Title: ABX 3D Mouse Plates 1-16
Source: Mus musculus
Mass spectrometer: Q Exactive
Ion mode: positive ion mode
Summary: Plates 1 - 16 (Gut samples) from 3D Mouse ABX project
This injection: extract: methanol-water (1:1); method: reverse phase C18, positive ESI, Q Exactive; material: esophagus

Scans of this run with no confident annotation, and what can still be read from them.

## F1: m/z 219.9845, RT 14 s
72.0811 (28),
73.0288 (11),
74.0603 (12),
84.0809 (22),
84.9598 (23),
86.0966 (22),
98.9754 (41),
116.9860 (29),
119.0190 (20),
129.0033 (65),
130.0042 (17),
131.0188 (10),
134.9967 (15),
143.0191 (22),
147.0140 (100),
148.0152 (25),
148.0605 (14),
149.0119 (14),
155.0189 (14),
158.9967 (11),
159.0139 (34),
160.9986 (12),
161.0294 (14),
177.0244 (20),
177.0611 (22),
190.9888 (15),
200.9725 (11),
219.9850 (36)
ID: Not annotated.

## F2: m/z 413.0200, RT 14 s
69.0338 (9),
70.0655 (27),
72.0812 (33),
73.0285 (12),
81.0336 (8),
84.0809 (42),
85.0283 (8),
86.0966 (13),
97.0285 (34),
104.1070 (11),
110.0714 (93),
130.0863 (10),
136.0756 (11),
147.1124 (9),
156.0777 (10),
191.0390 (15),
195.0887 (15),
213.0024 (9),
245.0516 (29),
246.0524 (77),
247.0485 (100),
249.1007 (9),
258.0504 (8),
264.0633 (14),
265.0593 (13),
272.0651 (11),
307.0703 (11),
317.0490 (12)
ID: Low-mass fragments fit 147.1124 C6H15N2O2+, 136.0756 C8H10NO+, 130.0863 C6H12NO2+, 110.0714 C5H8N3+, 104.1070 C5H14NO+, 97.0285 C5H5O2+, 86.0966 C5H12N+, 85.0283 C4H5O2+, 84.0809 C5H10N+, 81.0336 C5H5O+, 73.0285 C3H5O2+, 72.0812 C4H10N+, 70.0655 C4H8N+, 69.0338 C4H5O+. Possible markers: 110.0714 (histidine immonium), 84.0809 (lysine or pipecolate immonium), 70.0655 (proline immonium).

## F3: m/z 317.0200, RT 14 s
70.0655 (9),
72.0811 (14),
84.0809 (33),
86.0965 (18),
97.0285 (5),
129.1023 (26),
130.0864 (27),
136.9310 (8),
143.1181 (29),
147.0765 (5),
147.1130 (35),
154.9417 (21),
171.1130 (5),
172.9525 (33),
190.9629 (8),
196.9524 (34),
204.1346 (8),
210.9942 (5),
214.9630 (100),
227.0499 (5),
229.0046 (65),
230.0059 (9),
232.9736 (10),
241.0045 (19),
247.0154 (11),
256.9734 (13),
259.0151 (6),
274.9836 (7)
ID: Likely metal adduct ion. This scan alone may not settle the call.

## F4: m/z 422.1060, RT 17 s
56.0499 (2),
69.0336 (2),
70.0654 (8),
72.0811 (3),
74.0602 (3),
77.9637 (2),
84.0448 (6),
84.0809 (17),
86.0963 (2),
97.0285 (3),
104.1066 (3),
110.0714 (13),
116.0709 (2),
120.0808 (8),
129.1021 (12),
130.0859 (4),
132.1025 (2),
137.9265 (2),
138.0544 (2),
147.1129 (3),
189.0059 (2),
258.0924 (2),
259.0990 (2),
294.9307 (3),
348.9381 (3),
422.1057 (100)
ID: Low-mass fragments fit 147.1129 C6H15N2O2+, 132.1025 C6H14NO2+, 129.1021 C6H13N2O+, 120.0808 C8H10N+, 116.0709 C5H10NO2+, 110.0714 C5H8N3+, 104.1066 C5H14NO+, 97.0285 C5H5O2+, 86.0963 C5H12N+, 84.0809 C5H10N+, 84.0448 C4H6NO+, 74.0602 C3H8NO+, 72.0811 C4H10N+, 70.0654 C4H8N+, 69.0336 C4H5O+, 56.0499 C3H6N+. Possible markers: 120.0808 (phenylalanine immonium), 110.0714 (histidine immonium), 104.1066 (choline).

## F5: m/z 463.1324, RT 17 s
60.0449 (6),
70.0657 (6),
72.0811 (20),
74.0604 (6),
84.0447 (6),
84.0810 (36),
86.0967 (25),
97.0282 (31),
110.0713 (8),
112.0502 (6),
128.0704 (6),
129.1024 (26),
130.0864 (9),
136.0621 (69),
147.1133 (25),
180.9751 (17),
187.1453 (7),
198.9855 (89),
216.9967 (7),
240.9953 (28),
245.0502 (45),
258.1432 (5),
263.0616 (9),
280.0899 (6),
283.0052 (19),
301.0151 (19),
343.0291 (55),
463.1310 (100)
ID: Low-mass fragments fit 147.1133 C6H15N2O2+, 136.0621 C5H6N5+, 130.0864 C6H12NO2+, 129.1024 C6H13N2O+, 128.0704 C6H10NO2+, 112.0502 C4H6N3O+, 110.0713 C5H8N3+, 97.0282 C5H5O2+, 86.0967 C5H12N+, 84.0810 C5H10N+, 84.0447 C4H6NO+, 74.0604 C3H8NO+, 72.0811 C4H10N+, 70.0657 C4H8N+, 60.0449 C2H6NO+. Possible markers: 136.0621 (protonated adenine), 86.0967 (leucine or isoleucine immonium), 84.0810 (lysine or pipecolate immonium).

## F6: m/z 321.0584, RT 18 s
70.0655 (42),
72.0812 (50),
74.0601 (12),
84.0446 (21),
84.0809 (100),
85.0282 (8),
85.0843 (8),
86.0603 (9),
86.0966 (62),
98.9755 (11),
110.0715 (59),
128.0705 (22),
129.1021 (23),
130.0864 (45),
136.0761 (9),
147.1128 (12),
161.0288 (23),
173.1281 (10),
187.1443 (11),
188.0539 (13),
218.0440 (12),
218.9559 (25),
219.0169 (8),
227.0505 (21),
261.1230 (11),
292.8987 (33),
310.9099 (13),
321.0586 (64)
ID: Likely inorganic or metal-containing ion. This scan alone may not settle the call.

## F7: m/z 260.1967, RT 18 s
84.0809 (100) [C5H10N+ (C7H16N2O3 lost)],
85.0842 (4),
86.0965 (76) [C5H12N+ (C7H14N2O3 lost)],
101.1073 (5) [C5H13N2+ (C7H13NO3 lost)],
129.1022 (43) [C6H13N2O+ (C6H13NO2 lost)],
130.0499 (9) [C5H8NO3+ (C7H18N2 lost)],
130.0863 (33) [C6H12NO2+ (C6H14N2O lost)],
147.0764 (12) [C5H11N2O3+ (C7H15N lost)],
147.1128 (45) [C6H15N2O2+ (C6H11NO lost)],
148.0603 (8),
213.1232 (10),
214.1262 (4),
243.1703 (8) [C12H23N2O3+ (NH3 lost)],
260.1966 (24) [precursor]
ID: Likely formula C12H25N3O3 ([M+H]+, ion C12H26N3O3+). Likely class: Carboxylic acids and derivatives.
Chance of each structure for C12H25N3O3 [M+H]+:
  20% isoleucyl-lysine, CCC(C)C(N)C(=O)NC(CCCCN)C(=O)O
  12% leucyllysine, CC(C)CC(N)C(=O)NC(CCCCN)C(=O)O
  68% none of these

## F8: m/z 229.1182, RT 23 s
69.0701 (13) [C5H9+ (C5H8N2O4 lost)],
70.0654 (32) [C4H8N+ (C6H9NO4 lost)],
72.0811 (45) [C4H10N+ (C6H7NO4 lost)],
83.0605 (27) [C4H7N2+ (C6H10O4 lost)],
84.0446 (22) [C4H6NO+ (C6H11NO3 lost)],
84.0808 (16) [C5H10N+ (C5H7NO4 lost)],
86.0965 (100) [C5H12N+ (C5H5NO4 lost)],
97.0285 (8) [C5H5O2+ (C5H12N2O2 lost)],
98.0238 (7) [C4H4NO2+ (C6H13NO2 lost)],
100.0758 (23) [C5H10NO+ (C5H7NO3 lost)],
110.0236 (9) [C5H4NO2+ (C5H13NO2 lost)],
113.1073 (8) [C6H13N2+ (C4H4O4 lost)],
116.0706 (76) [C5H10NO2+ (C5H7NO2 lost)],
118.0864 (12) [C5H12NO2+ (C5H5NO2 lost)],
133.0314 (8),
136.9313 (7),
141.1020 (19) [C7H13N2O+ (C3H4O3 lost)],
142.0866 (8) [C7H12NO2+ (C3H5NO2 lost)],
149.0121 (8),
154.9418 (17),
155.1177 (8) [C8H15N2O+ (C2H2O3 lost)],
166.0861 (16) [C9H12NO2+ (CH5NO2 lost)],
172.9524 (51),
182.1288 (10),
183.1126 (29) [C9H15N2O2+ (CH2O2 lost)],
190.9630 (14),
201.1241 (8) [C9H17N2O3+ (CO lost)],
229.1190 (8) [precursor]
ID: Likely formula C10H16N2O4 ([M+H]+, ion C10H17N2O4+).
Chance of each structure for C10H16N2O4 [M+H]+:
  11% Pyroglutamylvaline, CC(C)C(NC(=O)C1CCC(=O)N1)C(=O)O
  3% Hydroxyprolyl-Proline, O=C(O)C1CCCN1C(=O)C1CC(O)CN1
  3% CC(C)C(N)C(=O)N1C(=O)CCC1C(=O)O
  83% none of these

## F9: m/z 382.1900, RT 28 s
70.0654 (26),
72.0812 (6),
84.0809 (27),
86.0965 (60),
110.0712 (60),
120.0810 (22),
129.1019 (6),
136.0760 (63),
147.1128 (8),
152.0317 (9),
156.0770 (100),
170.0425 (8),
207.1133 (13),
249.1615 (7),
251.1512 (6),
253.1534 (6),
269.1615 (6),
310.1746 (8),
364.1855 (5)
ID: Ranked ion formulas (unconfirmed): C17H28N5O3S+, score 0.09. Low-mass fragments fit 156.0770 C6H10N3O2+, 147.1128 C6H15N2O2+, 136.0760 C8H10NO+, 120.0810 C8H10N+, 110.0712 C5H8N3+, 86.0965 C5H12N+, 84.0809 C5H10N+, 72.0812 C4H10N+, 70.0654 C4H8N+. Possible markers: 136.0760 (tyrosine immonium), 120.0810 (phenylalanine immonium), 110.0712 (histidine immonium).

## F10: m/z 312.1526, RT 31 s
56.0500 (5) [C3H6N+],
57.9382 (5),
70.0655 (46) [C4H8N+],
72.0810 (52) [C4H10N+],
83.0604 (5) [C4H7N2+],
84.0446 (9) [C4H6NO+],
84.0808 (32) [C5H10N+],
86.0966 (7) [C5H12N+],
104.0529 (23),
110.0711 (12) [C5H8N3+],
116.0703 (9) [C5H10NO2+ (C7H13N2NaO3 lost)],
119.0493 (6) [C8H7O+ (C4H16N3NaO4 lost)],
120.0806 (7) [C8H10N+ (C4H13N2NaO5 lost)],
129.1018 (11) [C6H13N2O+ (C6H10NNaO4 lost)],
130.0863 (10) [C6H12NO2+ (C6H11N2NaO3 lost)],
136.0756 (64) [C8H10NO+ (C4H13N2NaO4 lost)],
147.1128 (10) [C6H15N2O2+ (C6H8NNaO3 lost)],
169.1338 (14) [C9H17N2O+ (C3H6NNaO4 lost)],
197.1270 (7) [C8H18N2NaO2+ (C4H5NO3 lost)],
199.0689 (61) [C6H12N2NaO4+ (C6H11NO lost)],
215.1395 (9) [C10H19N2O3+ (C2H4NNaO2 lost)],
225.7403 (6),
290.7359 (8),
312.1530 (100) [precursor]
ID: Likely formula C12H23N3O5 ([M+Na]+, ion C12H23N3NaO5+). Likely class: Polypeptides. This ion alone may not settle the call.

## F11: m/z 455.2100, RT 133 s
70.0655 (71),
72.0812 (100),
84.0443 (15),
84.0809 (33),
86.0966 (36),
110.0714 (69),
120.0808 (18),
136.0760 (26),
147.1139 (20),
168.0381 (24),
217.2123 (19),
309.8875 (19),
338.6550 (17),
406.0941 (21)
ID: Low-mass fragments fit 136.0760 C8H10NO+, 120.0808 C8H10N+, 110.0714 C5H8N3+, 86.0966 C5H12N+, 84.0809 C5H10N+, 84.0443 C4H6NO+, 72.0812 C4H10N+, 70.0655 C4H8N+. Possible markers: 136.0760 (tyrosine immonium), 120.0808 (phenylalanine immonium), 110.0714 (histidine immonium).

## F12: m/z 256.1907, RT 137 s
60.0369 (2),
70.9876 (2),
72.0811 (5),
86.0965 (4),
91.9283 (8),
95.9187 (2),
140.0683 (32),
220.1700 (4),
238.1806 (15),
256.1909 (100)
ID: Tentative composition C14H26NO3+.

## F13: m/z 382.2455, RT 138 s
70.0656 (25) [C4H8N+],
72.0811 (13) [C4H10N+],
84.0811 (13) [C5H10N+],
86.0967 (50) [C5H12N+],
87.0554 (7) [C3H7N2O+],
110.0715 (100) [C5H8N3+],
116.0707 (7) [C5H10NO2+],
120.0811 (26) [C8H10N+],
136.0754 (11) [C8H10NO+],
156.0769 (10) [C6H10N3O2+],
159.0921 (11) [C10H11N2+],
173.1290 (7) [C8H17N2O2+],
178.1334 (10) [C10H16N3+],
186.0866 (7) [C7H12N3O3+ (C11H20N2O lost)],
201.1818 (7),
223.1089 (7),
223.1553 (37) [C11H19N4O+ (C7H13NO3 lost)],
251.1503 (26) [C12H19N4O2+ (C6H13NO2 lost)],
280.1318 (7),
336.1909 (33) [C17H26N3O4+ (CH6N2 lost)],
345.0458 (7),
368.8759 (7)
ID: [M+H]+ of C18H31N5O4; a weak lead is CCC(C)C(NC(=O)C(Cc1cnc[nH]1)NC(=O)C(N)CC(C)C)C(=O)O or something close to it. Likely class: Polypeptides.

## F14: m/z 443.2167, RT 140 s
70.0655 (22) [C4H8N+],
72.0812 (32) [C4H10N+],
84.0813 (7) [C5H10N+],
86.0966 (37) [C5H12N+],
110.0714 (5),
129.1021 (9) [C6H13N2O+],
136.0757 (5) [C8H10NO+],
137.0596 (7) [C8H9O2+],
145.0286 (26) [C9H5O2+],
177.0551 (100) [C10H9O3+],
250.1434 (8) [C14H20NO3+ (C10H11NO3 lost)],
267.1709 (28) [C14H23N2O3+ (C10H8O3 lost)],
344.1497 (5) [C19H22NO5+ (C5H9NO lost)],
364.3255 (6)
ID: Tentative composition C24H31N2O6+. This scan alone may not settle the call.

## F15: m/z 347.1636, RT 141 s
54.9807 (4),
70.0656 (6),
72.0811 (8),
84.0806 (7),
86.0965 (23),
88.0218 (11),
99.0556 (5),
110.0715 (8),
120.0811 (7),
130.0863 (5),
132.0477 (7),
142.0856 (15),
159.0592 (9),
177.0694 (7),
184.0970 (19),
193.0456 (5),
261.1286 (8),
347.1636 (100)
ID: Low-mass fragments fit 130.0863 C6H12NO2+, 120.0811 C8H10N+, 110.0715 C5H8N3+, 99.0556 C4H7N2O+, 86.0965 C5H12N+, 84.0806 C5H10N+, 72.0811 C4H10N+, 70.0656 C4H8N+. Possible markers: 120.0811 (phenylalanine immonium), 110.0715 (histidine immonium), 86.0965 (leucine or isoleucine immonium).

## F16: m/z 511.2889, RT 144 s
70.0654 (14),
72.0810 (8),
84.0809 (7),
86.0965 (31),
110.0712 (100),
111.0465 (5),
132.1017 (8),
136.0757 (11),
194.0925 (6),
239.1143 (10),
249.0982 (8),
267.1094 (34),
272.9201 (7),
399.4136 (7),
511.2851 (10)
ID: Low-mass fragments fit 136.0757 C8H10NO+, 110.0712 C5H8N3+, 86.0965 C5H12N+, 84.0809 C5H10N+, 72.0810 C4H10N+, 70.0654 C4H8N+. Possible markers: 110.0712 (histidine immonium), 86.0965 (leucine or isoleucine immonium).

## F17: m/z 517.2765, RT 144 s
70.0656 (9) [C4H8N+],
71.0906 (5),
72.0810 (37) [C4H10N+],
84.0449 (5) [C4H6NO+],
84.0806 (7) [C5H10N+],
86.0966 (47) [C5H12N+],
91.9283 (6),
103.9966 (5),
110.0712 (14) [C5H8N3+],
129.1023 (11) [C6H13N2O+],
173.1298 (6),
309.8880 (6),
432.4056 (6),
517.2795 (100) [precursor]
ID: Tentative composition C28H38N4NaO4+. This ion alone may not settle the call.

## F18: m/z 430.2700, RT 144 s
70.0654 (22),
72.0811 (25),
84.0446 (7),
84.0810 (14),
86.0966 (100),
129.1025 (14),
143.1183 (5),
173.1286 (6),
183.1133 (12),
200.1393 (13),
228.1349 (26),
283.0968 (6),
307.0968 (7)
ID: Ranked ion formulas (unconfirmed): C24H36N3O4+, score 0.58. If right, neutral C24H35N3O4, [M+H]+. Under C24H36N3O4+: fragment formulas: 228.1349 C10H18N3O3+, 200.1393 C9H18N3O2+, 183.1133 C9H15N2O2+, 173.1286 C8H17N2O2+, 143.1183 C7H15N2O+, 129.1025 C6H13N2O+, 86.0966 C5H12N+, 84.0810 C5H10N+, 84.0446 C4H6NO+, 72.0811 C4H10N+, 70.0654 C4H8N+.

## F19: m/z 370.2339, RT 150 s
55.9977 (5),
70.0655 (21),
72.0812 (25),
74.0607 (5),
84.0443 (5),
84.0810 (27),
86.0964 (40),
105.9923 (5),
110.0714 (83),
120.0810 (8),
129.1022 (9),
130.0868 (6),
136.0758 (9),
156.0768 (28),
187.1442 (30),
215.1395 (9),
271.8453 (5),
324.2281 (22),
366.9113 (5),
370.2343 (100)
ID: Ranked ion formulas (unconfirmed): C18H32N3O5+, score 0.87. If right, neutral C18H31N3O5, [M+H]+. Under C18H32N3O5+: assigned ions: 324.2281 C17H30N3O3+, 215.1395 C10H19N2O3+, 187.1442 C9H19N2O2+, 156.0768 C6H10N3O2+, 136.0758 C8H10NO+, 130.0868 C6H12NO2+, 129.1022 C6H13N2O+, 120.0810 C8H10N+, 110.0714 C5H8N3+, 86.0964 C5H12N+, 84.0810 C5H10N+, 84.0443 C4H6NO+, 74.0607 C3H8NO+, 72.0812 C4H10N+, 70.0655 C4H8N+. Mass differences fit CH2O2 to 324.2281.
